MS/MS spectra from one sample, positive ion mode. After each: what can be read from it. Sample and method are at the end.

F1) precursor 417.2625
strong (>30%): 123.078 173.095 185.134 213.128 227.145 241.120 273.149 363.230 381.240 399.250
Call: Mass differences fit H2O to 399.250, 2 H2O to 381.240, 3 H2O to 363.230. Ion formula probably C25H37O5+. Estimated probability 0.75. Observed at 4.7 min.
Structure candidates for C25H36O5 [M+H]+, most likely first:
- Bipolaricin A, CC(=CC1CC(C)C2(CCC3(C)CC4C(C)=CC(=O)C4=C(CO)C(O)CC32)O1)CO (0.10)
- not listed (0.90)

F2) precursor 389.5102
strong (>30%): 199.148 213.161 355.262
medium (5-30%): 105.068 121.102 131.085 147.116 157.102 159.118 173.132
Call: Fragments with one fitting formula: 173.132 C13H17+, 159.118 C12H15+, 121.102 C9H13+. No confident formula. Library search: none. Observed at 4.4 min.

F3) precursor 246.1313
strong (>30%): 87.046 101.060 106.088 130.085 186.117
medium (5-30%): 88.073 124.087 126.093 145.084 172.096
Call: Ion formula probably C11H20NO5+. This scan alone may not settle the call. Estimated probability 0.80. Observed at 3.6 min.

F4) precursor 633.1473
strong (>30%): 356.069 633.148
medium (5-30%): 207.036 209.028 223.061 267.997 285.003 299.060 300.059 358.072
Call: Ion formula probably C27H30NaO16+. This ion alone may not settle the call. Estimated probability 0.71. Observed at 9.3 min.

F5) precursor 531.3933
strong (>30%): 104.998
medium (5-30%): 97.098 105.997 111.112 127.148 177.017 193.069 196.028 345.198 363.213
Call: Fragments with one fitting formula: 127.148 C9H19+. No confident formula. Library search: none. Observed at 10.5 min.

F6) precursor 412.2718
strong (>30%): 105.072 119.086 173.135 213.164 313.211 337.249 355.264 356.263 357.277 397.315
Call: Fragments with one fitting formula: 119.086 C9H11+. No confident formula. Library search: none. Observed at 6.3 min.

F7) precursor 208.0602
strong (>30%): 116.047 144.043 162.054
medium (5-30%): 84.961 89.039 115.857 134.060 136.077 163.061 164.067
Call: Mass differences fit CH2O2 + H2O to 144.043, C2H2O3 to 134.060. Fragments: 162.054 C9H8NO2+, 144.043 C9H6NO+, 134.060 C8H8NO+. Ion formula C10H10NO4+; adduct and structure open. Observed at 2.9 min.

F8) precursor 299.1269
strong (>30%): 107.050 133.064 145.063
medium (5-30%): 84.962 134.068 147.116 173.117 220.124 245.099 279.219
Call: Tentatively Enterolactone, O=C1OCC(Cc2cccc(O)c2)C1Cc1cccc(O)c1 (C18H18O4, [M+H]+). Much of the strong signal is not assigned to this ion. Observed at 4.9 min.

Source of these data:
The study covers: Homo sapiens, Rattus norvegicus
Acquired on: maXis
Preparation in this study: Stool extracts, C18 reversed-phase UHPLC, Bruker maXis Impact QTOF, positive polarity LC-MS/MS.
This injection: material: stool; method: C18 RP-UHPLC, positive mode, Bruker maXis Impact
Study: Global Stool Dataset - C18-LC-MS/MS Positive polarity
Tags: Stool
